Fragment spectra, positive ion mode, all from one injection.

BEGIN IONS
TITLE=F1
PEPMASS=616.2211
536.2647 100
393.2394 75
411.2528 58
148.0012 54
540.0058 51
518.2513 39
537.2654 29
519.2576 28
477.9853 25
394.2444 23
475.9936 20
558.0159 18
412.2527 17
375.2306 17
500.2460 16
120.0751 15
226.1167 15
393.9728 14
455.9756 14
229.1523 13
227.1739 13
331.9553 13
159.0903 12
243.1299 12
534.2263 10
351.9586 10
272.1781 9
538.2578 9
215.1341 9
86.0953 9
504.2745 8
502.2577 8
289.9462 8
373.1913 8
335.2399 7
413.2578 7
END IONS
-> Ion C26H43NNaO10S2+, likely [M+Na]+ of C26H43NO10S2; structure open. Elutes at 3.8 min.

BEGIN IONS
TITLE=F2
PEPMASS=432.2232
120.0790 100
159.0887 74 C10H11N2+
263.1370 27 C14H19N2O3+
86.0949 16 C5H12N+
333.1882 15 C17H25N4O3+ (loss of C4H5NO2)
121.0821 12
130.0649 11 C9H8N+
229.1524 11 C11H21N2O3+
288.1679 10 C16H22N3O2+
103.0532 10 C8H7+
160.0929 10
132.0798 8 C9H10N+
129.0983 8
170.0574 8 C11H8NO+
127.0839 8
214.1045 7
219.1450 7
201.1214 7 C9H17N2O3+
217.1316 7 C13H17N2O+
263.0972 7
147.1085 6
86.0577 6
136.0716 6
155.0800 6 C7H11N2O2+
146.0611 6
143.1141 6
187.0996 6
158.0830 5
334.1983 5
169.0770 5
188.0698 5 C11H10NO2+
228.0900 5
173.0564 5
274.1043 4 C15H16NO4+
264.1367 4 C18H18NO+
260.1447 4
END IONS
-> Tentatively CC(C)CC(NC(=O)C(N)Cc1c[nH]c2ccccc12)C(=O)NC(CC(N)=O)C(=O)O or a related isomer (C21H29N5O5, [M+H]+). A better scan would help confirm this. Elutes at 3.5 min.

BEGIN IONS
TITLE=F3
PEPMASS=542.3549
215.1368 100 C10H19N2O3+
229.1528 31 C11H21N2O3+
197.1265 21 C10H17N2O2+
187.1417 17 C9H19N2O2+
86.0958 15 C5H12N+
136.0731 15
216.1393 12
120.0798 11
70.0647 8 C4H8N+
263.1361 7 C14H19N2O3+
328.2212 6 C16H30N3O4+
159.0882 6
230.1546 5
143.1163 5 C7H15N2O+
320.1653 4 C14H26NO7+
198.1279 4
173.1299 4
283.1404 4
169.1284 4
310.2109 4
183.1455 3
249.1589 3
300.1561 3
188.1434 3
END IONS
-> Ion C26H48N5O7+, likely [M+H]+ of C26H47N5O7; structure open. Elutes at 3.7 min.

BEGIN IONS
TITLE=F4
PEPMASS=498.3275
229.1525 100 C11H21N2O3+
143.1161 28 C7H15N2O+
120.0787 28
239.1098 19 C10H15N4O3+
171.1109 13 C8H15N2O2+
167.0893 11 C6H15O5+
230.1555 10
195.0860 9
215.1365 8 C10H19N2O3+
478.1823 8
86.0955 8 C5H12N+
110.0701 8 C5H8N3+
136.0742 7
386.1832 7
70.0646 7 C4H8N+
121.0844 6
72.0809 6 C4H10N+
211.1141 5
400.1588 5
129.0985 4
201.1190 4
221.1026 4
158.0888 4
166.0622 4 C12H8N+
270.1819 4 C18H24NO+
479.1909 4
103.0513 4
412.2245 4
122.0701 4
169.0950 4
213.0845 4
159.0943 4
144.1160 3
175.1194 3
183.1480 3
328.2269 3
END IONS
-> Ion C24H44N5O6+, likely [M+H]+ of C24H43N5O6; structure open. A better scan would help confirm this. Elutes at 3.6 min.

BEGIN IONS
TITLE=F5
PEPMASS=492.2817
120.0786 100
187.1047 61 C8H15N2O3+
234.1212 56 C12H16N3O2+
279.1680 20 C15H23N2O3+
215.1017 19 C9H15N2O4+
262.1165 17 C13H16N3O3+
217.0946 15 C12H13N2O2+
175.0841 13 C10H11N2O+
130.0629 11 C9H8N+
235.1239 11
121.0817 10
142.0836 10
201.1202 10 C9H17N2O3+
302.1471 7 C16H20N3O3+
188.1104 7
72.0809 7 C4H10N+
361.1847 6
219.1464 5 C13H19N2O+
317.1696 5
229.1523 5 C11H21N2O3+
231.1714 5 C16H23O+
136.0724 4
169.1303 4
200.1335 4
86.0949 4
229.1206 4
172.0717 3
159.0884 3
166.0844 3
263.1293 3
132.1008 3
152.0704 3
388.2260 3
END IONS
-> Ion C24H38N5O6+, likely [M+H]+ of C24H37N5O6; structure open. A better scan would help confirm this. Elutes at 3.6 min.
Candidates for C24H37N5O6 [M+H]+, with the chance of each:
- CCC(C)C(NC(=O)C(NC(=O)C(CC(N)=O)NC(=O)C(N)Cc1ccccc1)C(C)C)C(=O)O (in silico): 0.07
- CC(C)CC(NC(=O)C(NC(=O)C(CC(N)=O)NC(=O)C(N)Cc1ccccc1)C(C)C)C(=O)O (in silico): 0.05
- none of these: 0.88

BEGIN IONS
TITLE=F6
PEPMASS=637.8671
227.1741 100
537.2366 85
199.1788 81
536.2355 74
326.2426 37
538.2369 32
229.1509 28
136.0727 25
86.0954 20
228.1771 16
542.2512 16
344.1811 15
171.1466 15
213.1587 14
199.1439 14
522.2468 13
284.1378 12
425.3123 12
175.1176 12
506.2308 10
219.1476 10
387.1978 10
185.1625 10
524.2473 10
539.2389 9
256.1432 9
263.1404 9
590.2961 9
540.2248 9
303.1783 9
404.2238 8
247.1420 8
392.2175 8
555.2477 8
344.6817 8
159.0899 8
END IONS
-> Fragments with one fitting formula: 86.0954 C5H12N+. No formula scored well. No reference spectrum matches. Elutes at 3.9 min.

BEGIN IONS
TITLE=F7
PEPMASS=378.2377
120.0782 100
229.1540 31
219.1472 13 C13H19N2O+
121.0814 10
103.0529 7 C8H7+
70.0655 6 C4H8N+
159.0845 5
231.1681 5 C11H23N2O3+
72.0820 5
136.0750 5
220.1516 4
132.1026 4
END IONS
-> Ion C20H32N3O4+, likely [M+H]+ of C20H31N3O4; structure open. Elutes at 3.5 min.
Candidates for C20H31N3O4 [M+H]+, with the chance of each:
- Phe-Val-Ile, CCC(C)C(NC(=O)C(NC(=O)C(N)Cc1ccccc1)C(C)C)C(=O)O: 0.05
- Phe-Leu-Val, CC(C)CC(NC(=O)C(N)Cc1ccccc1)C(=O)NC(C(=O)O)C(C)C: 0.05
- Phe-Ile-Val, CCC(C)C(NC(=O)C(N)Cc1ccccc1)C(=O)NC(C(=O)O)C(C)C: 0.04
- none of these: 0.86

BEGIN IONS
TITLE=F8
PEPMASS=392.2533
120.0789 100
233.1616 19 C14H21N2O+
86.0954 13 C5H12N+
121.0819 9
245.1853 7
132.1010 3
END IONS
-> Tentatively Phe-Leu-Ile, CCC(C)C(NC(=O)C(CC(C)C)NC(=O)C(N)Cc1ccccc1)C(=O)O or a related isomer (C21H33N3O4, [M+H]+). Class: Polypeptides. Elutes at 3.8 min.

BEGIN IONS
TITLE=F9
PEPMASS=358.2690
86.0954 100 C5H12N+
199.1782 68 C11H23N2O+
120.0789 65
229.1519 24 C11H21N2O3+
136.0747 22
129.1013 21 C6H13N2O+
110.0702 16 C5H8N3+
70.0656 9 C4H8N+
200.1826 9
245.1844 8 C12H25N2O3+
84.0809 6 C5H10N+
87.0987 6
216.1187 6 C10H18NO4+
219.1434 5
103.0519 5 C8H7+
121.0836 4
227.1723 4 C12H23N2O2+
119.0460 4
156.0729 4
303.1483 4
202.1065 3
END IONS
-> Tentatively Leu-Leu-Ile, CCC(C)C(NC(=O)C(CC(C)C)NC(=O)C(N)CC(C)C)C(=O)O or a related isomer (C18H35N3O4, [M+H]+). Elutes at 3.5 min.
Candidates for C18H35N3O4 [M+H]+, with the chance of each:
- Leu-leu-leu, CC(C)CC(N)C(=O)NC(CC(C)C)C(=O)NC(CC(C)C)C(=O)O: 0.13
- Leu-Leu-Ile, CCC(C)C(NC(=O)C(CC(C)C)NC(=O)C(N)CC(C)C)C(=O)O: 0.04
- Ile-Ile-Ile, CCC(C)C(N)C(=O)NC(C(=O)NC(C(=O)O)C(C)CC)C(C)CC: 0.03
- none of these: 0.80

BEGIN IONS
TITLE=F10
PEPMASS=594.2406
478.2608 100
335.2349 85
460.2506 67
479.2640 26
208.0616 24 C7H14NO4S+
336.2382 22
353.2469 22
126.0191 20 C2H8NO3S+
461.2545 18
227.1407 14 C16H19O+
317.2254 13
253.1583 11
354.2507 10
378.1707 9
480.2645 8
229.1551 6 C16H21O+
462.2531 5
235.1476 5
199.1467 5 C15H19+
496.2704 4 C26H42NO6S+ (loss of H2O4S)
352.1583 4
197.1289 4
295.2030 3
337.2417 3
283.2046 3
225.1602 3
215.1378 3
325.2535 3
END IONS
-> Ion C26H44NO10S2+, likely [M+H]+ of C26H43NO10S2; structure open. Elutes at 3.8 min.
Candidates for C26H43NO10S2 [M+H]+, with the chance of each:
- CC(CCC(=O)NCCS(=O)(=O)O)C1CCC2C3C(=O)CC4CC(OS(=O)(=O)O)CCC4(C)C3CC(O)C12C (in silico): 0.04
- CC(CCC(=O)NCCS(=O)(=O)O)C1CCC2C3C(OS(=O)(=O)O)CC4CC(=O)CCC4(C)C3CC(O)C12C (in silico): 0.03
- CC(CCC(=O)NCCS(=O)(=O)O)C1CCC2C3C(O)CC4CC(=O)CCC4(C)C3CC(OS(=O)(=O)O)C12C (in silico): 0.03
- none of these: 0.90

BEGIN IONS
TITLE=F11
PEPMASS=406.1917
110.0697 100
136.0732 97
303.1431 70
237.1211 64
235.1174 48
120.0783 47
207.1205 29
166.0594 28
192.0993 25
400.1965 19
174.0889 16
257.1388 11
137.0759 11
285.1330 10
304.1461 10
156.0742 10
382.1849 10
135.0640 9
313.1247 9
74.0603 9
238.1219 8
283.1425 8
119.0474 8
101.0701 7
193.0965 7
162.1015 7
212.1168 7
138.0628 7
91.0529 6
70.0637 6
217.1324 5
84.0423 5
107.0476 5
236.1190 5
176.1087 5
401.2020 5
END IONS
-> Fragments with one fitting formula: 101.0701 C4H9N2O+, 74.0603 C3H8NO+, 70.0637 C4H8N+. No formula scored well. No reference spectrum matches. Elutes at 3.6 min.

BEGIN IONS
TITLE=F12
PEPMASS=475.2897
199.1780 100 C11H23N2O+
215.1371 95 C10H19N2O3+
284.1225 94
229.1522 93 C11H21N2O3+
86.0955 87 C5H12N+
120.0791 62
155.0798 48 C7H11N2O2+
263.1370 46 C14H19N2O3+
227.1722 37 C12H23N2O2+
159.0890 36 C10H11N2+
397.2063 31 C23H29N2O4+ (loss of C2H10N2O)
218.1457 30 C9H20N3O3+
70.0648 26 C4H8N+
183.1481 22 C10H19N2O+
285.1283 21
221.1249 20 C12H17N2O2+
129.0985 20
201.1212 19 C9H17N2O3+
256.1275 18 C11H18N3O4+
147.1086 18
300.1508 17 C13H22N3O5+
369.2120 16
217.1309 15 C13H17N2O+
216.1400 15
130.0831 13
200.1816 13
211.1428 13 C11H19N2O2+
187.1463 13 C14H19+
307.6741 12
110.0711 12 C5H8N3+
104.0513 12
331.2341 12 C20H31N2O2+
233.1613 12 C14H21N2O+
468.2430 12
183.1111 11 C9H15N2O2+
207.1117 11 C11H15N2O2+
END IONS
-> Ion C25H39N4O5+, likely [M+H]+ of C25H38N4O5; structure open. A better scan would help confirm this. Elutes at 3.5 min.

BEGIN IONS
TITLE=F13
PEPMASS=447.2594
263.1373 100 C14H19N2O3+
159.0899 92 C10H11N2+
170.0572 33 C11H8NO+
86.0949 25 C5H12N+
120.0784 23
229.1515 23 C11H21N2O3+
70.0654 20 C4H8N+
157.1321 20 C8H17N2O+
130.0647 18 C9H8N+
132.0809 16
173.1257 15 C8H17N2O2+
216.0971 15
264.1392 12
144.0779 11 C10H10N+
160.0926 10
243.1333 9
187.0841 7 C11H11N2O+
225.0972 7
141.1061 6
201.1233 6
272.1773 5
191.1111 5 C6H15N4O3+
199.1748 5
288.1328 5
230.1586 4
110.0723 4
185.1641 4 C10H21N2O+
316.1320 4
171.0613 4
186.1633 4
213.1604 4 C16H21+
289.1328 4
136.0734 4
231.1673 4
END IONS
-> Ion C23H35N4O5+, likely [M+H]+ of C23H34N4O5; structure open. Elutes at 3.6 min.

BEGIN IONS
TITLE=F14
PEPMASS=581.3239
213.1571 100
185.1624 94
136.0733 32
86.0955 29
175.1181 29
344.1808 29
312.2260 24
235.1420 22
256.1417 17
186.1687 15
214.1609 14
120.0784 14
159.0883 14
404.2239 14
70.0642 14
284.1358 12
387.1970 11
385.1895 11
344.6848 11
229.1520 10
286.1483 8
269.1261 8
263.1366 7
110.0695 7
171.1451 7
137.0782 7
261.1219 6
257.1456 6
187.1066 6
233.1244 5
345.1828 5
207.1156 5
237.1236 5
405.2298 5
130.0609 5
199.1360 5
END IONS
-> Fragments with one fitting formula: 86.0955 C5H12N+, 70.0642 C4H8N+. No formula scored well. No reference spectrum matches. Elutes at 3.6 min.

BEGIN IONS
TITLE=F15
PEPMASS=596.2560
462.2664 100
337.2516 43
463.2690 31
126.0197 14 C2H8NO3S+
319.2409 12
338.2542 12
227.1408 11 C16H19O+
208.0617 11 C7H14NO4S+
480.2788 10
464.2674 6
213.1611 6 C16H21+
199.1457 5 C15H19+
209.1305 5 C16H17+
227.1760 4 C17H23+
159.1154 4
352.1564 4
241.1928 3
320.2450 3
185.1308 3
END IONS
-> Tentatively 3-Sulfocholyltaurine, CC(CCC(=O)NCCS(=O)(=O)O)C1CCC2C3C(O)CC4CC(OS(=O)(=O)O)CCC4(C)C3CC(O)C12C or a related isomer (C26H45NO10S2, [M+H]+). Elutes at 3.8 min.
Candidates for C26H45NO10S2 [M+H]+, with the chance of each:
- 3-Sulfocholyltaurine, CC(CCC(=O)NCCS(=O)(=O)O)C1CCC2C3C(O)CC4CC(OS(=O)(=O)O)CCC4(C)C3CC(O)C12C: 0.40
- CC(CCC(=O)NCCS(=O)(=O)O)C1CCC2C3C(OS(=O)(=O)O)CC4CC(O)CCC4(C)C3CC(O)C12C: 0.13
- CC(CCC(=O)NCCS(=O)(=O)O)C1CCC2C3C(OS(=O)(=O)O)C(O)C4CC(O)CCC4(C)C3CCC12C: 0.06
- none of these: 0.41

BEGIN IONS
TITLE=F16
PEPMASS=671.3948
358.1967 100
500.2723 60
270.1078 56
369.1754 37
227.1009 31
199.1061 31 C9H15N2O3+
341.1813 28
229.1518 25 C11H21N2O3+
185.1631 24 C10H21N2O+
213.1576 24 C11H21N2O2+
459.2490 15 C19H35N6O7+
501.2700 15
243.1324 14
271.1093 12
155.0796 12 C7H11N2O2+
359.1996 12
70.0647 11 C4H8N+
159.0870 11
441.2346 10
653.3794 9 C31H53N6O9+ (loss of H2O)
287.1512 8
215.1374 8 C10H19N2O3+
653.3486 8
315.1451 8
370.1837 8 C18H28NO7+
342.1826 8
201.1224 7 C9H17N2O3+
171.1066 7
213.1229 7 C10H17N2O3+
442.2376 7
298.1152 7 C16H16N3O3+
371.2281 6
426.1929 6 C18H28N5O7+
539.2783 6
343.1506 6
187.1060 6 C8H15N2O3+
END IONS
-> Ion C31H55N6O10+, likely [M+H]+ of C31H54N6O10; structure open. A better scan would help confirm this. Elutes at 3.5 min.

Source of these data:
Species: Mus musculus
Mass spectrometer: impact
Preparation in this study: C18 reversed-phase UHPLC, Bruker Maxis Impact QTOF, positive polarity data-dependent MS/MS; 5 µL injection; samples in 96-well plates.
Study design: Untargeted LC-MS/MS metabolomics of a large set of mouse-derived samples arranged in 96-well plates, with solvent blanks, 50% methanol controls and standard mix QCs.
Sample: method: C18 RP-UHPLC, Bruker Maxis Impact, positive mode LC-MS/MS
Tags: GNPS, Metabolomics, mus musculus
